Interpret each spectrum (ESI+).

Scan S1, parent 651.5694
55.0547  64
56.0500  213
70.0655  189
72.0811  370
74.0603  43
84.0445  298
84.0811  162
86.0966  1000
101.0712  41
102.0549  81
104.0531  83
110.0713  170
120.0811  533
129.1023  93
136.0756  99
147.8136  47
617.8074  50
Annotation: Small ions: 129.1023 C6H13N2O+, 120.0811 C8H10N+, 110.0713 C5H8N3+, 102.0549 C4H8NO2+, 86.0966 C5H12N+, 84.0811 C5H10N+, 84.0445 C4H6NO+, 72.0811 C4H10N+, 70.0655 C4H8N+, 56.0500 C3H6N+, 55.0547 C4H7+. Often a marker: 120.0811 (phenylalanine immonium), 110.0713 (histidine immonium), 86.0966 (leucine or isoleucine immonium); isomers are possible. Formula candidates: C39H75N2O5+, score 0.12. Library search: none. tR 342 s.

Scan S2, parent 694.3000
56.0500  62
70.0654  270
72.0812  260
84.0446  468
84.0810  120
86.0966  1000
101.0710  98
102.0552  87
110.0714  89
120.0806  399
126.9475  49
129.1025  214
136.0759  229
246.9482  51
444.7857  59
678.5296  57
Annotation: Small ions: 136.0759 C8H10NO+, 129.1025 C6H13N2O+, 120.0806 C8H10N+, 110.0714 C5H8N3+, 102.0552 C4H8NO2+, 101.0710 C4H9N2O+, 86.0966 C5H12N+, 84.0810 C5H10N+, 84.0446 C4H6NO+, 72.0812 C4H10N+, 70.0654 C4H8N+, 56.0500 C3H6N+. Often a marker: 136.0759 (tyrosine immonium), 120.0806 (phenylalanine immonium), 86.0966 (leucine or isoleucine immonium); isomers are possible. Formula: undetermined. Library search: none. tR 326 s.

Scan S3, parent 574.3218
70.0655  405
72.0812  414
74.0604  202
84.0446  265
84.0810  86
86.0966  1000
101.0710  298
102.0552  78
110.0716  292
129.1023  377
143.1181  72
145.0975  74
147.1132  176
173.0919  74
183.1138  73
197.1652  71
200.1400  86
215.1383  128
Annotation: Tentative composition C24H44N7O9+. Another ion of the same compound would help confirm this. Confidence 0.64. tR 140 s.
Annotated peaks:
- 215.1383 = C10H19N2O3+
- 200.1400 = C9H18N3O2+
- 197.1652 = C11H21N2O+
- 183.1138 = C9H15N2O2+
- 173.0919 = C7H13N2O3+
- 147.1132 = C6H15N2O2+
- 145.0975 = C6H13N2O2+
- 143.1181 = C7H15N2O+
- 129.1023 = C6H13N2O+
- 110.0716 = C5H8N3+
- 102.0552 = C4H8NO2+
- 101.0710 = C4H9N2O+
- 86.0966 = C5H12N+
- 84.0810 = C5H10N+
- 84.0446 = C4H6NO+
- 74.0604 = C3H8NO+
- 72.0812 = C4H10N+
- 70.0655 = C4H8N+

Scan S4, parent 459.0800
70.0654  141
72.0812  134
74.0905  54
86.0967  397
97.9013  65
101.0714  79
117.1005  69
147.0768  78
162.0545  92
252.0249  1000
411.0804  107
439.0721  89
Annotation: Small ions: 147.0768 C5H11N2O3+, 101.0714 C4H9N2O+, 86.0967 C5H12N+, 72.0812 C4H10N+, 70.0654 C4H8N+. Often a marker: 86.0967 (leucine or isoleucine immonium); isomers are possible. Formula: undetermined. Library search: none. tR 85 s.

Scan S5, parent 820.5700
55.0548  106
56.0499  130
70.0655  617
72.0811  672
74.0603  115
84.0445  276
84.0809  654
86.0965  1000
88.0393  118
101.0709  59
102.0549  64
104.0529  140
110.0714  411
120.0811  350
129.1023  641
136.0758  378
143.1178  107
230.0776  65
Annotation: Small ions: 143.1178 C7H15N2O+, 136.0758 C8H10NO+, 129.1023 C6H13N2O+, 120.0811 C8H10N+, 110.0714 C5H8N3+, 102.0549 C4H8NO2+, 101.0709 C4H9N2O+, 88.0393 C3H6NO2+, 86.0965 C5H12N+, 84.0809 C5H10N+, 84.0445 C4H6NO+, 74.0603 C3H8NO+, 72.0811 C4H10N+, 70.0655 C4H8N+, 56.0499 C3H6N+, 55.0548 C4H7+. Often a marker: 136.0758 (tyrosine immonium), 120.0811 (phenylalanine immonium), 110.0714 (histidine immonium); isomers are possible. Formula: undetermined. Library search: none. tR 283 s.

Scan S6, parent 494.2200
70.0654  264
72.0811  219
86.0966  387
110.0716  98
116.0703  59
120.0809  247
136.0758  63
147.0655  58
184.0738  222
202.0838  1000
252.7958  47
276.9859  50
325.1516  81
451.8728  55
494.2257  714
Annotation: Small ions: 136.0758 C8H10NO+, 120.0809 C8H10N+, 116.0703 C5H10NO2+, 86.0966 C5H12N+, 72.0811 C4H10N+, 70.0654 C4H8N+. Often a marker: 120.0809 (phenylalanine immonium), 70.0654 (proline immonium); isomers are possible. Formula: undetermined. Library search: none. tR 225 s.

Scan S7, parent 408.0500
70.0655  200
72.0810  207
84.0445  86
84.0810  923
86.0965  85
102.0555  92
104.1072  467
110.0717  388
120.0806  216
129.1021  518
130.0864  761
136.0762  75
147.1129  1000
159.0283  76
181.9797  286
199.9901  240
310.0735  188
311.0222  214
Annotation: Neutral losses: H3PO4 to 310.0735. Small ions: 147.1129 C6H15N2O2+, 136.0762 C8H10NO+, 130.0864 C6H12NO2+, 120.0806 C8H10N+, 104.1072 C5H14NO+, 102.0555 C4H8NO2+, 86.0965 C5H12N+, 84.0810 C5H10N+, 84.0445 C4H6NO+, 72.0810 C4H10N+, 70.0655 C4H8N+. Often a marker: 120.0806 (phenylalanine immonium), 104.1072 (choline), 84.0810 (lysine or pipecolate immonium); isomers are possible. Formula: undetermined. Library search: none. tR 18 s.

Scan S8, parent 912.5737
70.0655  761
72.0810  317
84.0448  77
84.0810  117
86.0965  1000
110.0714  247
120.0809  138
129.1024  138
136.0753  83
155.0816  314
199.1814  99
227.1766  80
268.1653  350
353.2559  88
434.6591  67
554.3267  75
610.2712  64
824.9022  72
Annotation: Small ions: 155.0816 C7H11N2O2+, 129.1024 C6H13N2O+, 120.0809 C8H10N+, 110.0714 C5H8N3+, 86.0965 C5H12N+, 84.0810 C5H10N+, 84.0448 C4H6NO+, 72.0810 C4H10N+, 70.0655 C4H8N+. Often a marker: 110.0714 (histidine immonium), 86.0965 (leucine or isoleucine immonium), 70.0655 (proline immonium); isomers are possible. Formula: undetermined. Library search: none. tR 226 s.

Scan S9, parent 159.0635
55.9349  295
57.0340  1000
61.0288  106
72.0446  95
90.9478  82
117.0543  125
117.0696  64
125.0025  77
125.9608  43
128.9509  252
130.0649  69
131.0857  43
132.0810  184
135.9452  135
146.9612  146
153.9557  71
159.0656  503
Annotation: Neutral losses: C2H2O to 117.0543. Small ions: 117.0543 C5H9O3+, 61.0288 C2H5O2+. Formula: undetermined. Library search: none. tR 188 s.

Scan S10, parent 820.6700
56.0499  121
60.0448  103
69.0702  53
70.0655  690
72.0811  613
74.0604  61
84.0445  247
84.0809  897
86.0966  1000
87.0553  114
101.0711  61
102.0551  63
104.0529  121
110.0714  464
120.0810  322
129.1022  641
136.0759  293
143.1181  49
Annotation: Small ions: 136.0759 C8H10NO+, 129.1022 C6H13N2O+, 120.0810 C8H10N+, 110.0714 C5H8N3+, 102.0551 C4H8NO2+, 101.0711 C4H9N2O+, 87.0553 C3H7N2O+, 86.0966 C5H12N+, 84.0809 C5H10N+, 84.0445 C4H6NO+, 74.0604 C3H8NO+, 72.0811 C4H10N+, 70.0655 C4H8N+, 69.0702 C5H9+, 60.0448 C2H6NO+, 56.0499 C3H6N+. Often a marker: 136.0759 (tyrosine immonium), 120.0810 (phenylalanine immonium), 110.0714 (histidine immonium); isomers are possible. Formula: undetermined. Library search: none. tR 279 s.

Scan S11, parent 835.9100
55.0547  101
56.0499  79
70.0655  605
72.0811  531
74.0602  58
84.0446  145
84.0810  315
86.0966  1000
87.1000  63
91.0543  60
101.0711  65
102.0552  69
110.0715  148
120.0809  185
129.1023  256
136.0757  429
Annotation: Small ions: 136.0757 C8H10NO+, 129.1023 C6H13N2O+, 120.0809 C8H10N+, 110.0715 C5H8N3+, 102.0552 C4H8NO2+, 101.0711 C4H9N2O+, 91.0543 C7H7+, 86.0966 C5H12N+, 84.0810 C5H10N+, 84.0446 C4H6NO+, 74.0602 C3H8NO+, 72.0811 C4H10N+, 70.0655 C4H8N+, 56.0499 C3H6N+, 55.0547 C4H7+. Often a marker: 136.0757 (tyrosine immonium), 120.0809 (phenylalanine immonium), 86.0966 (leucine or isoleucine immonium); isomers are possible. Formula: undetermined. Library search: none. tR 292 s.

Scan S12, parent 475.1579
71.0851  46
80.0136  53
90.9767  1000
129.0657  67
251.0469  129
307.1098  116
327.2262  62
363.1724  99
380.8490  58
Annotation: Small ions: 129.0657 C5H9N2O2+, 80.0136 C4H2NO+. Formula: undetermined. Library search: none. tR 493 s.

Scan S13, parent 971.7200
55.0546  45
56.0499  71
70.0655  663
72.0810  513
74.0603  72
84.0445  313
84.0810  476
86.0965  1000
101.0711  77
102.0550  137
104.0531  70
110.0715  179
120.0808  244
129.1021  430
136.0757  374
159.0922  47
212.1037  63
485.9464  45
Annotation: Small ions: 136.0757 C8H10NO+, 120.0808 C8H10N+, 110.0715 C5H8N3+, 102.0550 C4H8NO2+, 101.0711 C4H9N2O+, 86.0965 C5H12N+, 84.0810 C5H10N+, 84.0445 C4H6NO+, 74.0603 C3H8NO+, 72.0810 C4H10N+, 70.0655 C4H8N+, 56.0499 C3H6N+. Often a marker: 136.0757 (tyrosine immonium), 120.0808 (phenylalanine immonium), 110.0715 (histidine immonium); isomers are possible. Formula: undetermined. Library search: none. tR 289 s.

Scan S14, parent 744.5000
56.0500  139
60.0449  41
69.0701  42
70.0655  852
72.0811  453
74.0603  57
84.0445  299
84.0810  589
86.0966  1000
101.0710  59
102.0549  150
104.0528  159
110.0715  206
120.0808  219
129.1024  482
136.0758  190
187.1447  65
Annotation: Small ions: 136.0758 C8H10NO+, 129.1024 C6H13N2O+, 120.0808 C8H10N+, 110.0715 C5H8N3+, 102.0549 C4H8NO2+, 101.0710 C4H9N2O+, 86.0966 C5H12N+, 84.0810 C5H10N+, 84.0445 C4H6NO+, 74.0603 C3H8NO+, 72.0811 C4H10N+, 70.0655 C4H8N+, 56.0500 C3H6N+. Often a marker: 136.0758 (tyrosine immonium), 120.0808 (phenylalanine immonium), 110.0715 (histidine immonium); isomers are possible. Formula: undetermined. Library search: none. tR 264 s.

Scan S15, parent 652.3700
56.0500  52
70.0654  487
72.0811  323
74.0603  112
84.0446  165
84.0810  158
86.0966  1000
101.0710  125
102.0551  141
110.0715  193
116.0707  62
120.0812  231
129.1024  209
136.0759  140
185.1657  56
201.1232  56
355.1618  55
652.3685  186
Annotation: Small ions: 136.0759 C8H10NO+, 129.1024 C6H13N2O+, 120.0812 C8H10N+, 116.0707 C5H10NO2+, 110.0715 C5H8N3+, 102.0551 C4H8NO2+, 101.0710 C4H9N2O+, 86.0966 C5H12N+, 84.0810 C5H10N+, 84.0446 C4H6NO+, 74.0603 C3H8NO+, 72.0811 C4H10N+, 70.0654 C4H8N+, 56.0500 C3H6N+. Often a marker: 120.0812 (phenylalanine immonium), 110.0715 (histidine immonium), 86.0966 (leucine or isoleucine immonium); isomers are possible. Formula: undetermined. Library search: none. tR 174 s.

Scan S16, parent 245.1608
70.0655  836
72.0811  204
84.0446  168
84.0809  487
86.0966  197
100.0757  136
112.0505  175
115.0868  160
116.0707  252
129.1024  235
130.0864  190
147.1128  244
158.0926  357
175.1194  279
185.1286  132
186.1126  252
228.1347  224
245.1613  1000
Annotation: [M+H]+ of C10H20N4O3; a weak lead is C4:0 N-Acyl Arginine, CCCC(=O)NC(CCCNC(=N)N)C(=O)O or something close to it. The candidate was generated in silico. Class: Carboxylic acids and derivatives. Confidence 0.75. tR 23 s.
Possible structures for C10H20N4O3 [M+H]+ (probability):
- C4:0 N-Acyl Arginine, CCCC(=O)NC(CCCNC(=N)N)C(=O)O (in silico) 0.75
- something else 0.25
Annotated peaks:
- 245.1613 = C10H21N4O3+ (precursor)
- 228.1347 = C10H18N3O3+ loss of NH3
- 186.1126 = C9H16NO3+ loss of CH5N3
- 185.1286 = C9H17N2O2+ loss of CH4N2O
- 175.1194 = C6H15N4O2+ loss of C4H6O
- 158.0926 = C6H12N3O2+ loss of C4H9NO
- 147.1128 = C6H15N2O2+ loss of C4H6N2O
- 130.0864 = C6H12NO2+
- 129.1024 = C6H13N2O+
- 116.0707 = C5H10NO2+
- 115.0868 = C5H11N2O+
- 112.0505 = C4H6N3O+
- 100.0757 = C5H10NO+
- 86.0966 = C5H12N+
- 84.0809 = C5H10N+
- 84.0446 = C4H6NO+
- 72.0811 = C4H10N+
- 70.0655 = C4H8N+

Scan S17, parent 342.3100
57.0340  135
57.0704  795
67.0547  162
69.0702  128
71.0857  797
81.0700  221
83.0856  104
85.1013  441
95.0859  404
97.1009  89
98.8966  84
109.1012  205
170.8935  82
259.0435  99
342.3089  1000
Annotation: Small ions: 109.1012 C8H13+, 97.1009 C7H13+, 95.0859 C7H11+, 85.1013 C6H13+, 83.0856 C6H11+, 81.0700 C6H9+, 71.0857 C5H11+, 69.0702 C5H9+, 67.0547 C5H7+, 57.0704 C4H9+, 57.0340 C3H5O+. Formula candidates: C19H40N3O2+, score 0.13. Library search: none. tR 406 s.

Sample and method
Organism: Mus musculus
Instrument: Q Exactive
Preparation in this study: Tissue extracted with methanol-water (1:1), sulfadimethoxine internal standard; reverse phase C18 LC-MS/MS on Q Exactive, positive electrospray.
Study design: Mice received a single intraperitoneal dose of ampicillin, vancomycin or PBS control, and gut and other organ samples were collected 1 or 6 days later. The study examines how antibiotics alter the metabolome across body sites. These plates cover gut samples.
Sample metadata: method: reverse phase C18, positive ESI, Q Exactive; extract: methanol-water (1:1); material: caecum
Study: ABX 3D Mouse Plates 1-16
MassIVE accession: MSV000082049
